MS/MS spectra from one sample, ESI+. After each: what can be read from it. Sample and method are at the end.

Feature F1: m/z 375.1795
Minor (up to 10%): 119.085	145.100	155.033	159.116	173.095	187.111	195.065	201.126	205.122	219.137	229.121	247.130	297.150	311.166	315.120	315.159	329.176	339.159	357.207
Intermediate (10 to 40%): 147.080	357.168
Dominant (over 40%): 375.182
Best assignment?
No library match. No formula scored well. Losses from the precursor: H2O to 357.168, C2H4O2 to 315.159, C6H10O4 to 229.121. Fragments with one fitting formula: 173.095 C12H13O+, 159.116 C12H15+, 155.033 C7H7O4+, 145.100 C11H13+, 119.085 C9H11+. RT = 6.4 min

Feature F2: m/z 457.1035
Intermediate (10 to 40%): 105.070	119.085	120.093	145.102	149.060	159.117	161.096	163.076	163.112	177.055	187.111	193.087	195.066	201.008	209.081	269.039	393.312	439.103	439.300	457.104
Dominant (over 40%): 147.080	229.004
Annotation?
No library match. No formula scored well. Fragments with one fitting formula: 119.085 C9H11+. RT = 6.4 min

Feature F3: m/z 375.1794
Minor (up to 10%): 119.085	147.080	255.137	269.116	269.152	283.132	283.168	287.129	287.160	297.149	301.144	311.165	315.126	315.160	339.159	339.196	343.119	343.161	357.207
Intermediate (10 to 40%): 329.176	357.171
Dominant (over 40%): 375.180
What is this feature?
Ion formula C21H27O6+; adduct and structure open. A better scan would help confirm this. RT = 6.4 min

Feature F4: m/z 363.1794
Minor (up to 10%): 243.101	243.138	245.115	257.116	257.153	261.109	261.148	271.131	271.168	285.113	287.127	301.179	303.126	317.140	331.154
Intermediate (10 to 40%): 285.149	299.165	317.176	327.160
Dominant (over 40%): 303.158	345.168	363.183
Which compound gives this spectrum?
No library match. Formula candidates: C20H27O6+ (score 0.94, explains 47%). Top candidate: [M+H]+ of C20H26O6. Assuming C20H27O6+: fragments: 345.168 C20H25O5+, 303.158 C18H23O4+, 301.179 C19H25O3+, 287.127 C17H19O4+, 271.168 C18H23O2+, 271.131 C17H19O3+, 261.148 C16H21O3+, 257.153 C17H21O2+, 257.116 C16H17O3+, 243.138 C16H19O2+, 243.101 C15H15O3+. Losses from the precursor: H2O to 345.168, C2H4O2 to 303.158. RT = 6.4 min

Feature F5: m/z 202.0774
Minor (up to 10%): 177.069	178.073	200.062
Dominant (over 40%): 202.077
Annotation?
Likely calcium adduct ion: CaC10H14N2+. Confidence 0.77. RT = 6.4 min

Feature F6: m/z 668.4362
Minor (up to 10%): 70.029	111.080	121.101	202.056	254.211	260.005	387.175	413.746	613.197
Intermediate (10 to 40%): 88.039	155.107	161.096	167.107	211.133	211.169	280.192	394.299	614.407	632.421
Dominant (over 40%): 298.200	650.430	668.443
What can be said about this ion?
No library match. No formula scored well. Fragments with one fitting formula: 111.080 C7H11O+, 88.039 C3H6NO2+, 70.029 C3H4NO+. RT = 6.7 min

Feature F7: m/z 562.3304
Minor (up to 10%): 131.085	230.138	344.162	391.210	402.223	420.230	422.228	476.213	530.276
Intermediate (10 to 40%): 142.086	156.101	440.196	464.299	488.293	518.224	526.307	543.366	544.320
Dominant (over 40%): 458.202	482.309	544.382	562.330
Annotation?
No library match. No formula scored well. Losses from the precursor: 2 H2O to 526.307. Fragments with one fitting formula: 156.101 C8H14NO2+, 142.086 C7H12NO2+, 131.085 C10H11+. RT = 6.9 min

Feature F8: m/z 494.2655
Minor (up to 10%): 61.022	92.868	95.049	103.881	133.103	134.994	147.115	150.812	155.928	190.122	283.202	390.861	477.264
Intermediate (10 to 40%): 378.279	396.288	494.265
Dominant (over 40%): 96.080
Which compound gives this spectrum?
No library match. No formula scored well. Losses from the precursor: H3PO4 to 396.288. Fragments with one fitting formula: 96.080 C6H10N+. RT = 6.9 min

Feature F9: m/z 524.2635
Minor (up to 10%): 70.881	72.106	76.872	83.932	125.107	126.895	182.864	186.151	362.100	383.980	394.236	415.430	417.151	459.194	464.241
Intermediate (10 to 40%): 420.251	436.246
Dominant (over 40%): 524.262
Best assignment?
Best ion formula, uncertain: C30H38NO7+. Confidence 0.69. RT = 6.9 min.
Peak assignments: 524.262 = C30H38NO7+ (precursor) | 464.241 = C28H34NO5+ (C2H4O2 lost) | 436.246 = C27H34NO4+ (C3H4O3 lost) | 420.251 = C27H34NO3+ | 394.236 = C25H32NO3+

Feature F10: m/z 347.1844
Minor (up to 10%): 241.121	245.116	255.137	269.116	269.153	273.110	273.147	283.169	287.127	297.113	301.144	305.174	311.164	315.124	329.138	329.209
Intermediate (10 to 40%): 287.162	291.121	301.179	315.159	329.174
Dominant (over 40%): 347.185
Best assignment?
Ion formula C20H27O5+; adduct and structure open. Confidence 1.00. RT = 7.0 min.
Peak assignments: 347.185 = C20H27O5+ (precursor) | 311.164 = C20H23O3+ (2 H2O lost) | 301.179 = C19H25O3+ (CH2O2 lost) | 291.121 = C16H19O5+ (C4H8 lost) | 287.162 = C18H23O3+ (C2H4O2 lost) | 287.127 = C17H19O4+ (C3H8O lost) | 273.147 = C17H21O3+ (C3H6O2 lost) | 269.153 = C18H21O2+ (C2H6O3 lost) | 269.116 = C17H17O3+ (C3H10O2 lost) | 255.137 = C17H19O2+ (C3H8O3 lost) | 245.116 = C15H17O3+ | 241.121 = C16H17O2+

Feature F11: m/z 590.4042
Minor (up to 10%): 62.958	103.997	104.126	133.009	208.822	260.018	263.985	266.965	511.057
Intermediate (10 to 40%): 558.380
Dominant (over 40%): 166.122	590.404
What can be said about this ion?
Ion C34H56NO7+, likely [M+H]+ of C34H55NO7; structure open. A better scan would help confirm this. Confidence 0.73. RT = 7.1 min.
Peak assignments: 590.404 = C34H56NO7+ (precursor) | 166.122 = C10H16NO+ | 103.997 = C2H2NO4+

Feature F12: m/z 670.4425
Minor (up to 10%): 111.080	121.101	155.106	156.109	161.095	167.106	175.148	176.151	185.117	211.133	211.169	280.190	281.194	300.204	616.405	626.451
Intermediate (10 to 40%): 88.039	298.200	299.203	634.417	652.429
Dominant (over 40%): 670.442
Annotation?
Best ion formula, uncertain: C36H62NO10+. What was isolated is the M+2 isotope of that ion. RT = 7.3 min

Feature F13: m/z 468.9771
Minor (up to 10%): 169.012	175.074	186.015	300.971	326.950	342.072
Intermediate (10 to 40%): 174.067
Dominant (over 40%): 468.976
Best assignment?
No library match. Formula candidates: C15H11NaO14P+ (score 0.38, explains 92%). RT = 7.3 min

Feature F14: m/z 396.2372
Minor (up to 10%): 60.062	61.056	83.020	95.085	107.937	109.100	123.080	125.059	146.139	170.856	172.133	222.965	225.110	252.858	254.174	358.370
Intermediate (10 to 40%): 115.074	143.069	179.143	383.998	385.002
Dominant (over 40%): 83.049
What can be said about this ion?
Best ion formula, uncertain: C21H34NO6+. Confidence 0.53. RT = 7.4 min.
Peak assignments: 254.174 = C14H24NO3+ | 179.143 = C12H19O+ | 172.133 = C9H18NO2+ | 143.069 = C7H11O3+ | 123.080 = C8H11O+ | 115.074 = C6H11O2+ | 95.085 = C7H11+ | 83.049 = C5H7O+

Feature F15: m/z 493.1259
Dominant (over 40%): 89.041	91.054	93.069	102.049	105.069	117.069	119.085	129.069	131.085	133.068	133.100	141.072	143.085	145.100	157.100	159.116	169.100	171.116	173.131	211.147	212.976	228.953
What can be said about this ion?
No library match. No formula scored well. Fragments with one fitting formula: 173.131 C13H17+, 171.116 C13H15+, 169.100 C13H13+, 159.116 C12H15+, 157.100 C12H13+, 145.100 C11H13+, 143.085 C11H11+, 133.100 C10H13+, 131.085 C10H11+, 129.069 C10H9+, 119.085 C9H11+, 117.069 C9H9+, 105.069 C8H9+, 93.069 C7H9+, 91.054 C7H7+. Possible markers: 91.054 (benzyl or tropylium). RT = 7.5 min

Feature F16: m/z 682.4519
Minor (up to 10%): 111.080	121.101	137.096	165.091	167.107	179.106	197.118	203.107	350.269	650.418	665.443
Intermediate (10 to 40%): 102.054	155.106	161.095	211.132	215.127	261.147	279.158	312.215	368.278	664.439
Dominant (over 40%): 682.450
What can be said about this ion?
Best ion formula, uncertain: C37H64NO10+. Confidence 0.82. RT = 7.6 min.
Peak assignments: 682.450 = C37H64NO10+ (precursor) | 664.439 = C37H62NO9+ (H2O lost) | 368.278 = C21H38NO4+ | 312.215 = C17H30NO4+ | 279.158 = C16H23O4+ | 261.147 = C16H21O3+ | 215.127 = C11H19O4+ | 211.132 = C12H19O3+ | 197.118 = C14H15N+• | 179.106 = C11H15O2+ | 167.107 = C10H15O2+ | 165.091 = C10H13O2+ | 161.095 = C11H13O+ | 155.106 = C9H15O2+ | 137.096 = C9H13O+ | 121.101 = C9H13+ | 111.080 = C7H11O+ | 102.054 = C4H8NO2+

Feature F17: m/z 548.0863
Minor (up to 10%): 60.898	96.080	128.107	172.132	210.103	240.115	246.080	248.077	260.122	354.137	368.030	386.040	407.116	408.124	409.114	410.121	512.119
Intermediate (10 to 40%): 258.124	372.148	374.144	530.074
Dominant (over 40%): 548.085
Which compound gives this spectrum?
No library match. No formula scored well. Losses from the precursor: H2O to 530.074. Fragments with one fitting formula: 172.132 C9H18NO2+, 128.107 C7H14NO+, 96.080 C6H10N+. RT = 7.7 min

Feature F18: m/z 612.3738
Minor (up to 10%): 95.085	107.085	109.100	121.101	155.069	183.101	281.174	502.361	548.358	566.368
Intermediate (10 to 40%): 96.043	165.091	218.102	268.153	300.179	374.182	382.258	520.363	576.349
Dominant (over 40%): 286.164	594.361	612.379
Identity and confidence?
Best ion formula, uncertain: C32H54NO10+. Confidence 0.86. RT = 7.7 min.
Peak assignments: 594.361 = C32H52NO9+ (H2O lost) | 576.349 = C32H50NO8+ (2 H2O lost) | 566.368 = C31H52NO8+ (CH2O2 lost) | 382.258 = C21H36NO5+ | 300.179 = C15H26NO5+ | 286.164 = C14H24NO5+ | 281.174 = C16H25O4+ | 268.153 = C14H22NO4+ | 218.102 = C9H16NO5+ | 183.101 = C10H15O3+ | 165.091 = C10H13O2+ | 155.069 = C8H11O3+ | 121.101 = C9H13+ | 109.100 = C8H13+ | 107.085 = C8H11+ | 96.043 = C5H6NO+ | 95.085 = C7H11+

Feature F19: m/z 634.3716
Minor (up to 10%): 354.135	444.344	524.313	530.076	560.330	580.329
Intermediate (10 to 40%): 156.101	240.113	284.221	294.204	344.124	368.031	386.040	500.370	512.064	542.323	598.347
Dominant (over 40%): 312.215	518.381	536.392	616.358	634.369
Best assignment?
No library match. Formula candidates: C33H57KNO8+ (score 0.16, explains 76%). Fragments with one fitting formula: 156.101 C8H14NO2+. RT = 7.7 min

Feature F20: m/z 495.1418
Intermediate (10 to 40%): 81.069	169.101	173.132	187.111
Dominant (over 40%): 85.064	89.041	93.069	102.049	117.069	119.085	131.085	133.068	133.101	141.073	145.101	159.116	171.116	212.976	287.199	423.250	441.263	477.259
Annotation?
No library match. No formula scored well. Fragments with one fitting formula: 173.132 C13H17+, 171.116 C13H15+, 169.101 C13H13+, 159.116 C12H15+, 145.101 C11H13+, 133.101 C10H13+, 131.085 C10H11+, 119.085 C9H11+, 117.069 C9H9+, 93.069 C7H9+, 85.064 C5H9O+, 81.069 C6H9+. RT = 7.8 min

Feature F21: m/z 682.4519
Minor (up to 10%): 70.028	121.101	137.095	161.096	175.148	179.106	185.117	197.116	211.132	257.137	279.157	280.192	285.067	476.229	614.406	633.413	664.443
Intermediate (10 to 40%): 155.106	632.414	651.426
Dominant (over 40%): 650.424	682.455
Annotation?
Best ion formula, uncertain: C37H64NO10+. A better scan would help confirm this. Confidence 0.89. RT = 7.8 min.
Peak assignments: 682.455 = C37H64NO10+ (precursor) | 650.424 = C36H60NO9+ (CH4O lost) | 632.414 = C36H58NO8+ (CH6O2 lost) | 257.137 = C13H21O5+ | 155.106 = C9H15O2+ | 121.101 = C9H13+ | 70.028 = C3H4NO+

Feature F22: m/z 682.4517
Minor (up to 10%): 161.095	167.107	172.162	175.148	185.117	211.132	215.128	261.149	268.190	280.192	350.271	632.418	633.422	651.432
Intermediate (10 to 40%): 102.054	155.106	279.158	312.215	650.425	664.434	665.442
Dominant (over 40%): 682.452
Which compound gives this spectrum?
Best ion formula, uncertain: C37H64NO10+. Confidence 0.60. RT = 7.9 min.
Peak assignments: 682.452 = C37H64NO10+ (precursor) | 651.432 = C36H61NO9+• | 650.425 = C36H60NO9+ (CH4O lost) | 633.422 = C36H59NO8+• | 312.215 = C17H30NO4+ | 279.158 = C16H23O4+ | 268.190 = C15H26NO3+ | 261.149 = C19H19N+• | 215.128 = C11H19O4+ | 211.132 = C12H19O3+ | 175.148 = C13H19+ | 167.107 = C10H15O2+ | 161.095 = C11H13O+ | 155.106 = C9H15O2+ | 102.054 = C4H8NO2+

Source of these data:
Source given for the study: environmental samples
Acquired on: LTQ Orbitrap Elite
Sample metadata: material: seawater dissolved organic matter; extract: PPL solid-phase extraction; method: positive mode DDA LC-MS/MS, LTQ Orbitrap Elite; setting: coastal pier, diel sampling
Study: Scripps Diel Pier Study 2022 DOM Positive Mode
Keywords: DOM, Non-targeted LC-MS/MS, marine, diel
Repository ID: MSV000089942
